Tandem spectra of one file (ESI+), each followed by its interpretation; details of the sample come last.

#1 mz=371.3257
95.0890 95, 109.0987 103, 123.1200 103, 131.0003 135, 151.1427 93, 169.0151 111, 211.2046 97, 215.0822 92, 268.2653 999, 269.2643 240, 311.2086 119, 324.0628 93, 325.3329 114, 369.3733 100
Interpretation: The ion is C21H43N2O3+. Eluted at 6.1 min.

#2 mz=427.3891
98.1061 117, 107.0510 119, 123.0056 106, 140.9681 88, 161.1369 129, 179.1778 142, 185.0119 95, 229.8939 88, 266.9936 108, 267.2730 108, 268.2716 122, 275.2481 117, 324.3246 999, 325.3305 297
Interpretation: Best ion formula, uncertain: C25H51N2O3+. Eluted at 7.4 min.

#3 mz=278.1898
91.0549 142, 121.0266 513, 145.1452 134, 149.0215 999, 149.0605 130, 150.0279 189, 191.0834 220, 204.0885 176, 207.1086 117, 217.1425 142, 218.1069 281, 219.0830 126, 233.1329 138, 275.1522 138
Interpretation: Mass differences fit C2H7N to 233.1329. No confident formula. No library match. Eluted at 7.5 min.

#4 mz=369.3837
95.0848 100 "C7H11+", 96.0867 78, 111.1181 62, 113.1324 82 "C8H17+", 124.0879 69, 166.9209 65, 257.2299 75, 291.7572 111, 308.7959 62, 324.3253 999 "C21H42NO+ loss of C2H7N", 325.3289 168, 326.3297 142, 326.8318 60, 369.3795 71
Interpretation: C23H49N2O+; most likely C23H48N2O as [M+H]+. No structure assigned. Eluted at 7.9 min.
Chance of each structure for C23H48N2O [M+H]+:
  Stearamidopropyl dimethylamine, CCCCCCCCCCCCCCCCCC(=O)NCCCN(C)C, p=0.38
  N-[3-(dimethylamino)propyl]-16-methylheptadecanamide, CC(C)CCCCCCCCCCCCCCC(=O)NCCCN(C)C, p=0.15
  N-[1-(dimethylamino)propan-2-yl]octadecanamide, CCCCCCCCCCCCCCCCCC(=O)NC(C)CN(C)C, p=0.04
  something else, p=0.43

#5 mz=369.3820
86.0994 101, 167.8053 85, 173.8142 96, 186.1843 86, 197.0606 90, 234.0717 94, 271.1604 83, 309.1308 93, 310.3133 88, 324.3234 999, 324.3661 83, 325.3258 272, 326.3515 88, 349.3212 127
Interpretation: Best ion formula, uncertain: C23H49N2O+. This scan alone may not settle the call. Eluted at 8.8 min.

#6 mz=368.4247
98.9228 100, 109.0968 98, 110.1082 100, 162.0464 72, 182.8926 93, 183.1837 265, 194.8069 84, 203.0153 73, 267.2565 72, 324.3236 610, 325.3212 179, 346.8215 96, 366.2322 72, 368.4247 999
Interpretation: Best ion formula, uncertain: C25H54N+. Some main peaks are unassigned, so the spectrum may be mixed. Eluted at 9.3 min.

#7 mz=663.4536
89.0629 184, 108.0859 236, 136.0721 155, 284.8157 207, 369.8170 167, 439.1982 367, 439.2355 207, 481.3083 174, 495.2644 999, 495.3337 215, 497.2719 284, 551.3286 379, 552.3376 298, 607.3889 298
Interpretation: The ion is C42H64O4P+. This scan alone may not settle the call. Some main peaks are unassigned, so the spectrum may be mixed. Eluted at 9.6 min.

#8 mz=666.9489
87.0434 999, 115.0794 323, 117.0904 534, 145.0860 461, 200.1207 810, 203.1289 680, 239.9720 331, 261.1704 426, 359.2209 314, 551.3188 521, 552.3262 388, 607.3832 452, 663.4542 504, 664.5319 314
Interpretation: No confident formula. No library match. Eluted at 9.7 min.

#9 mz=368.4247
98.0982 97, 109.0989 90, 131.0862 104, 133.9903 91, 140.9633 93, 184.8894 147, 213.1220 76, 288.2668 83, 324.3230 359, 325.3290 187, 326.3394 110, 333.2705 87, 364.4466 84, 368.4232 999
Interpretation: Best ion formula, uncertain: C25H54N+. Eluted at 9.8 min.

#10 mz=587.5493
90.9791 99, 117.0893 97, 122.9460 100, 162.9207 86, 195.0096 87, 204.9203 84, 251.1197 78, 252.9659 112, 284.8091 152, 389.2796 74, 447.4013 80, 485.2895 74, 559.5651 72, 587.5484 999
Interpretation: Best ion formula, uncertain: C36H72N2NaO2+. Another ion of the same compound would help confirm this. Eluted at 10.6 min.

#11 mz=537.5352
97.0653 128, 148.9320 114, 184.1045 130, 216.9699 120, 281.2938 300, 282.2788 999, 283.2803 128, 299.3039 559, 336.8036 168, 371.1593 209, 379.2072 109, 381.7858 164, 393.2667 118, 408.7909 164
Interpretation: Best ion formula, uncertain: C34H69N2O2+. Eluted at 10.6 min.

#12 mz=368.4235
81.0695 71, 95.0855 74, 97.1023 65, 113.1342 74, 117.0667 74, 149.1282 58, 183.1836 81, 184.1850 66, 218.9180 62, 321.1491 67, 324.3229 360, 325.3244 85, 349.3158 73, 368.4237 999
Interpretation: Best ion formula, uncertain: C25H54N+. This scan alone may not settle the call. Eluted at 10.9 min.

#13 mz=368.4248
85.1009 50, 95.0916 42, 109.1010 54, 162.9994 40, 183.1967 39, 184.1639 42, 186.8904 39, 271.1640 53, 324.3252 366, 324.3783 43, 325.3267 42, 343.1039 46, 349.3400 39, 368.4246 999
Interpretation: No confident formula. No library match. Eluted at 11.9 min.

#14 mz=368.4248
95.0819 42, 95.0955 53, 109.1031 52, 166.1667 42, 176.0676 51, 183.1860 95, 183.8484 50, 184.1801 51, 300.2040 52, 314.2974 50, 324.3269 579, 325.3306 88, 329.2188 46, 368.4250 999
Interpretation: Best ion formula, uncertain: C25H54N+. Eluted at 12.5 min.

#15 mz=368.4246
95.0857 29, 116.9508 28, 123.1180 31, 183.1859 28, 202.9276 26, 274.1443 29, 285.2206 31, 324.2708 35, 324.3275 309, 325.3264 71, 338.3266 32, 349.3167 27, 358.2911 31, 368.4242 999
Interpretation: Best ion formula, uncertain: C25H54N+. Eluted at 13.0 min.

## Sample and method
Organism: Mus musculus
Acquired on: maXis
Sample metadata: blank injection
Extract: methanol-water (7:3)
Material: duodenum tissue
Method: C18 reverse phase, ESI positive, maXis impact HD
Data set: GF vs. SPF Mouse Duodenum
MassIVE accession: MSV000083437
